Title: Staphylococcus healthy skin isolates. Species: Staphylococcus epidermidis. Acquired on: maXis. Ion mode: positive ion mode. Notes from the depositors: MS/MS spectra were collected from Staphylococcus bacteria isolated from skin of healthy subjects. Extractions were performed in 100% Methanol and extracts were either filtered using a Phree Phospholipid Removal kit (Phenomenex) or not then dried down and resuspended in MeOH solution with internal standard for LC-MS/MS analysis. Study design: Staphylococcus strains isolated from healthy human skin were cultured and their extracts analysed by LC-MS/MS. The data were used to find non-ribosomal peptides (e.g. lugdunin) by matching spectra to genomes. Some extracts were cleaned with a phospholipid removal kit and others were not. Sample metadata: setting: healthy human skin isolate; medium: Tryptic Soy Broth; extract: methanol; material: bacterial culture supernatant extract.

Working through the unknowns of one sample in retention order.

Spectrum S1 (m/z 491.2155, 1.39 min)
182.047;36.7 "C5H12NO4S+"|199.069;7.3|203.098;24.8|215.139;15.2 "C10H19N2O3+"|217.137;10.8 "C10H21N2OS+"|221.073;10.7 "C11H13N2OS+"|229.117;29.3|229.153;100.0 "C11H21N2O3+"|230.108;6.5|230.152;16.2|231.094;19.3|244.099;7.3|244.127;12.8 "C10H18N3O4+"|244.162;7.4|245.073;10.8|261.088;14.5|262.150;6.3|263.064;18.4|263.143;14.9|342.201;9.0 "C16H28N3O5+"|358.151;6.4|373.178;7.9|444.246;6.9|472.223;7.3|488.281;20.7|489.237;15.1|489.280;15.2|491.218;43.8 "C20H35N4O8S+ (precursor)"
Annotation: Ion C20H35N4O8S+, likely [M+H]+ of C20H34N4O8S; structure open. Class: Polypeptides. A better scan would help confirm this.

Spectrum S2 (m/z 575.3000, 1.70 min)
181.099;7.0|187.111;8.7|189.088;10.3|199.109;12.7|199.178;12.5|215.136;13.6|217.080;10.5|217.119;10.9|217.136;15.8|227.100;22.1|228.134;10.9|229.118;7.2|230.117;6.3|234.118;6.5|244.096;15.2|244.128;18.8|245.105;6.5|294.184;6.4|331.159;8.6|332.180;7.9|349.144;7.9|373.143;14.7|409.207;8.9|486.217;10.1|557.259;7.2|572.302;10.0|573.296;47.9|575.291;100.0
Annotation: Unknown.

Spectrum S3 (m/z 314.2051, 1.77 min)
86.097;13.0 "C5H12N+"|102.056;8.4 "C4H8NO2+"|104.052;13.8|106.054;7.4|116.072;14.5 "C5H10NO2+"|118.087;7.0 "C5H12NO2+"|129.104;8.0 "C6H13N2O+"|130.055;8.8|130.089;6.4|157.136;9.2|166.063;7.3|169.132;28.4 "C9H17N2O+"|170.064;8.4|170.132;5.1|173.128;6.3 "C8H17N2O2+"|185.097;6.8 "C13H13O+"|197.128;44.0 "C10H17N2O2+"|199.181;13.2 "C11H23N2O+"|215.142;38.6|216.140;5.5 "C14H18NO+ loss of CH10N2O3"|217.154;8.8 "C10H21N2O3+ loss of C5H7NO"|227.168;12.0|229.158;7.1|241.154;7.8 "C12H21N2O3+ loss of C3H7NO"|245.167;9.3|251.145;6.3|298.115;11.3|314.208;100.0 "C15H28N3O4+ (precursor)"
Annotation: Ion C15H28N3O4+, likely [M+H]+ of C15H27N3O4; structure open. A better scan would help confirm this.
Chance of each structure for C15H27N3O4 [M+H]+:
  Pro-Val-Val, CC(C)C(NC(=O)C(NC(=O)C1CCCN1)C(C)C)C(=O)O: 0.42
  Val-Pro-Val, CC(C)C(N)C(=O)N1CCCC1C(=O)NC(C(=O)O)C(C)C: 0.04
  not listed: 0.54

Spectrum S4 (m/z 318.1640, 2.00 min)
86.097;5.5 "C5H12N+"|116.069;10.4 "C5H10NO2+"|129.102;7.7 "C6H13N2O+"|136.077;7.8|147.112;4.0|159.111;16.8 "C7H15N2O2+"|173.127;100.0 "C8H17N2O2+"|174.131;10.2|181.095;6.1 "C9H13N2O2+"|187.107;25.6 "C8H15N2O3+"|199.141;7.5|199.178;11.7 "C11H23N2O+"|201.122;73.7 "C9H17N2O3+"|202.123;14.9|217.128;4.6|226.151;3.9|227.116;14.6|227.176;11.0 "C12H23N2O2+ loss of CHNO4"|228.173;4.4|231.171;4.0 "C11H23N2O3+ loss of C2HNO3"|244.129;6.0 "C10H18N3O4+ loss of C3H6O2"|244.163;29.3 "C11H22N3O3+ loss of C2H2O3"|245.091;5.1|255.109;14.8|283.143;3.9|286.165;22.7|300.169;30.6|318.165;22.6 "C13H24N3O6+ (precursor)"
Annotation: Ion C13H24N3O6+, likely [M+H]+ of C13H23N3O6; structure open.

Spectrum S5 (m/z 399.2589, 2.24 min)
116.071;8.2 "C5H10NO2+"|130.086;3.6 "C6H12NO2+"|169.136;7.4|173.087;3.4|183.150;10.7 "C10H19N2O+"|185.124;3.4|185.165;8.6 "C10H21N2O+"|187.108;30.5 "C8H15N2O3+"|197.126;8.7|199.150;3.3|203.136;10.2|211.144;13.4 "C11H19N2O2+"|213.130;7.4 "C15H17O+"|213.160;9.9 "C11H21N2O2+"|215.136;3.2|229.154;18.6 "C11H21N2O3+"|230.162;7.1|232.133;3.4|241.128;4.7 "C10H17N4O3+"|243.131;3.3 "C11H19N2O4+"|244.127;3.7 "C10H18N3O4+"|284.196;11.5 "C14H26N3O3+"|286.175;4.5 "C13H24N3O4+"|300.193;17.9 "C14H26N3O4+ loss of C5H9NO"|301.191;3.6 "C18H25N2O2+ loss of CH10N2O3"|310.205;7.1|397.229;3.3|399.258;100.0 "C19H35N4O5+ (precursor)"
Annotation: Ion C19H35N4O5+, likely [M+H]+ of C19H34N4O5; structure open. Class: Polypeptides. A better scan would help confirm this.

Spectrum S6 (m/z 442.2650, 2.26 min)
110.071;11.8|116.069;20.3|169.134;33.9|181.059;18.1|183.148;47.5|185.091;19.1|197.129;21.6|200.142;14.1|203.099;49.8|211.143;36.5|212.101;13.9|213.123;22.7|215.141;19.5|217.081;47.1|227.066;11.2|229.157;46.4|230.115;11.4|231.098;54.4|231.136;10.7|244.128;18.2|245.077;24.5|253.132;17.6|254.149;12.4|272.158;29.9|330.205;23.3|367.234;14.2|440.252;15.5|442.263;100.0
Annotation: Neutral losses: C2H5NO2 to 367.234. Fragments with one fitting formula: 116.069 C5H10NO2+.

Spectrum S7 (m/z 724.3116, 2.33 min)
167.081;7.7 "C8H11N2O2+"|185.093;7.2 "C8H13N2O3+"|186.088;5.7 "C7H12N3O3+"|207.114;5.2 "C11H15N2O2+"|215.135;10.8|217.080;16.0|226.117;9.1|244.129;14.0|245.108;8.7|253.119;6.3|267.117;9.9|314.133;5.6|323.169;6.3|328.165;7.0|331.161;11.7|385.175;5.3|385.243;15.0|392.162;6.9|428.210;72.7|429.217;21.3|437.200;25.9|508.234;6.5|525.262;7.2|604.289;7.8|619.266;5.8|722.220;6.8|722.312;98.6|724.313;100.0 "C31H46N7O13+ (precursor)"
Annotation: Best ion formula, uncertain: C31H46N7O13+.

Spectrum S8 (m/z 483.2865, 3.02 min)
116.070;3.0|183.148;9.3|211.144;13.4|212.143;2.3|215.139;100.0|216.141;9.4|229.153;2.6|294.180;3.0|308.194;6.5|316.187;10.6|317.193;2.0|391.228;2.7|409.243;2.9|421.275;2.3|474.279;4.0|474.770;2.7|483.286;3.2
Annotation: Formula candidates: C25H43N2O5S+ 0.09.

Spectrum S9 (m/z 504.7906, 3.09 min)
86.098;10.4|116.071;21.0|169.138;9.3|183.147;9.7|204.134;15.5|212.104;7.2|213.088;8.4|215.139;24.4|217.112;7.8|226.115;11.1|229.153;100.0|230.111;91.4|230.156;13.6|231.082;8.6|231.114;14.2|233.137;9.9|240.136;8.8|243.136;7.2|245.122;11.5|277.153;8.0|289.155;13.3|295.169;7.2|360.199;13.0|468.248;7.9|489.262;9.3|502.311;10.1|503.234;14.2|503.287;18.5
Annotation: Fragments with one fitting formula: 116.071 C5H10NO2+, 86.098 C5H12N+.

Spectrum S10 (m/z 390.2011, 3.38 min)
86.097;9.7 "C5H12N+"|106.051;11.9 "C3H8NO3+"|116.071;4.8 "C5H10NO2+"|118.086;21.3 "C5H12NO2+"|120.079;31.1 "C8H10N+"|121.084;5.9|132.102;29.2 "C6H14NO2+"|147.107;3.4|149.022;4.1 "C8H5O3+"|149.049;4.3|166.086;100.0 "C9H12NO2+"|173.094;3.3|186.092;6.5 "C12H12NO+"|187.131;3.4|197.125;12.8|215.141;3.7|217.127;4.5|225.120;6.9|231.113;18.8 "C13H15N2O2+"|232.114;5.6|245.129;5.7 "C14H17N2O2+"|254.163;3.7|259.110;16.4|270.180;3.3|280.180;4.6 "C18H22N3+"|343.130;3.9|372.196;7.1 "C20H26N3O4+ loss of H2O"|390.200;14.4 "C20H28N3O5+ (precursor)"
Annotation: Best ion formula, uncertain: C20H28N3O5+.

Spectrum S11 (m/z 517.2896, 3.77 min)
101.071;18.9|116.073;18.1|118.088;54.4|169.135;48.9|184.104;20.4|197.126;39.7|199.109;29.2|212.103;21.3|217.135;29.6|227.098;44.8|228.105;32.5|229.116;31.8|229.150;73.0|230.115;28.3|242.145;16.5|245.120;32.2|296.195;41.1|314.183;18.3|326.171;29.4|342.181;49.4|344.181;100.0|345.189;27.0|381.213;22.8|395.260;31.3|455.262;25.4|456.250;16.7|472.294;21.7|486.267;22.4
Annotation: Fragments with one fitting formula: 169.135 C9H17N2O+, 118.088 C5H12NO2+, 101.071 C4H9N2O+.

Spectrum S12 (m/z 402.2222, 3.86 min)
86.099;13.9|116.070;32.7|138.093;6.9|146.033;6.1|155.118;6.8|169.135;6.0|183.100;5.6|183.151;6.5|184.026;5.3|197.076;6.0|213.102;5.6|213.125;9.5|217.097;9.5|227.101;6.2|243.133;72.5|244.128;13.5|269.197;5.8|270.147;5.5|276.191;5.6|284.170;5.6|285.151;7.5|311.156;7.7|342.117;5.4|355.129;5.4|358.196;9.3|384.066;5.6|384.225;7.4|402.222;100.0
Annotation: Fragments with one fitting formula: 138.093 C8H12NO+, 116.070 C5H10NO2+.

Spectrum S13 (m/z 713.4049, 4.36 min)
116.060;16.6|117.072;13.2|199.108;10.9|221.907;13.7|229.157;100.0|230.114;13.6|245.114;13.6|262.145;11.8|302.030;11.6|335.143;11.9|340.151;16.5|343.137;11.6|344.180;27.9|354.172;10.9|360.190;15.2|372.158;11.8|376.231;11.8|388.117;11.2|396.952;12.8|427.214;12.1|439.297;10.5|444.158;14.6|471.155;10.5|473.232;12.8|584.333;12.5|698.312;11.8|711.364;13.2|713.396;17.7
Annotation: Unknown.

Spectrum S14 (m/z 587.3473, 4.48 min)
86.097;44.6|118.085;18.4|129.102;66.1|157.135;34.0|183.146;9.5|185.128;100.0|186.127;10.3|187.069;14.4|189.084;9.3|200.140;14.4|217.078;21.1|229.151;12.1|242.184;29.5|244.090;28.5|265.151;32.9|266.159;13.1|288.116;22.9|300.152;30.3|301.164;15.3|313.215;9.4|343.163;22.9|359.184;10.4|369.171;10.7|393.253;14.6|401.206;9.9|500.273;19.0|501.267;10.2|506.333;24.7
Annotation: Fragments with one fitting formula: 118.085 C5H12NO2+, 86.097 C5H12N+. Often a marker: 86.097 (leucine or isoleucine immonium); isomers are possible.

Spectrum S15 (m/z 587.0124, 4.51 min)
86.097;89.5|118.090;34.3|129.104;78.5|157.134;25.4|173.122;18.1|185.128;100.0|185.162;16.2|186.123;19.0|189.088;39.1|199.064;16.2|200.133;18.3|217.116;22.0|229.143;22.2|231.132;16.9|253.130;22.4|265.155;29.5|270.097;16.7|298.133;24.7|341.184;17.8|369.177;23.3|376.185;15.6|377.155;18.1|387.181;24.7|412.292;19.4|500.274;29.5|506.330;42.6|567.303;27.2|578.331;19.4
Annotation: Fragments with one fitting formula: 129.104 C6H13N2O+, 86.097 C5H12N+. Often a marker: 86.097 (leucine or isoleucine immonium); isomers are possible.

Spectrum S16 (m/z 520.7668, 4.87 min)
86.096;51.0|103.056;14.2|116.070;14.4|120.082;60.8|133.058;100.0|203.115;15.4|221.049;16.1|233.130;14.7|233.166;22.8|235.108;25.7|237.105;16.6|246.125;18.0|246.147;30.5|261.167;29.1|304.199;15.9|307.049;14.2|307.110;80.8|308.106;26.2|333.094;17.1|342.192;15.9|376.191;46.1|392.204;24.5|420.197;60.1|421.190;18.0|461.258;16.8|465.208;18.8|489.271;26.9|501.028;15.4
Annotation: Fragments with one fitting formula: 116.070 C5H10NO2+, 86.096 C5H12N+. Often a marker: 86.096 (leucine or isoleucine immonium); isomers are possible.

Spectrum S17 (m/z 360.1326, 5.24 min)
116.071;5.8 "C5H10NO2+"|133.073;7.4|162.134;5.2|166.057;3.3|167.057;12.9|168.057;5.5|169.081;4.8|175.101;2.9|185.074;21.2|186.074;4.8|197.062;4.7|213.026;3.0|213.063;17.8 "C12H9N2O2+"|219.080;7.0 "C16H11O+"|250.031;4.3|287.115;4.9 "C19H15N2O+ loss of C2H3NO2"|297.110;2.8|303.073;2.1 "C18H11N2O3+ loss of C3H7N"|312.126;4.1|314.125;47.6 "C20H16N3O+ loss of CH2O2"|315.124;9.3|319.025;3.3|324.981;3.5|330.105;1.8|336.111;1.9|342.297;4.1|358.222;4.0|360.133;100.0 "C21H18N3O3+ (precursor)"
Annotation: [M+H]+ of C21H17N3O3; best candidate, uncertain: O=C(NC(Cc1ccccc1)C(=O)O)c1nccc2c1[nH]c1ccccc12. Class: Carboxylic acids and derivatives. A better scan would help confirm this.
Chance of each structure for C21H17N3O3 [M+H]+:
  O=C(NC(Cc1ccccc1)C(=O)O)c1nccc2c1[nH]c1ccccc12: 0.69
  O=C(NC(Cc1ccccc1)C(=O)O)c1cc2c(cn1)[nH]c1ccccc12: 0.06
  not listed: 0.25

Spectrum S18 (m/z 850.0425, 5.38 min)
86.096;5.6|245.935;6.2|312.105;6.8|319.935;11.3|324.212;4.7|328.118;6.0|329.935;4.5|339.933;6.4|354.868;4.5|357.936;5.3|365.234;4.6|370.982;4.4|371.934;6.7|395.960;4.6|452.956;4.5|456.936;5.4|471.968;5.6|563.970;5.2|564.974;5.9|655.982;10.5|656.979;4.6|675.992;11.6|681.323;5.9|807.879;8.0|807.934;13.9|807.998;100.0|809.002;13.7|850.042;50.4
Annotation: Neutral losses: C3H6 to 807.998. Fragments with one fitting formula: 86.096 C5H12N+.

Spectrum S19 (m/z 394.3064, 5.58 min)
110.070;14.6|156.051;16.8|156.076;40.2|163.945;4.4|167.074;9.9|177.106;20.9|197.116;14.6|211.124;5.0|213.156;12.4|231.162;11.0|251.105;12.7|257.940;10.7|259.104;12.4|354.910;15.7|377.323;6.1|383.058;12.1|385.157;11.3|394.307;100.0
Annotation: Best ion formula, uncertain: C22H40N3O3+. A better scan would help confirm this.
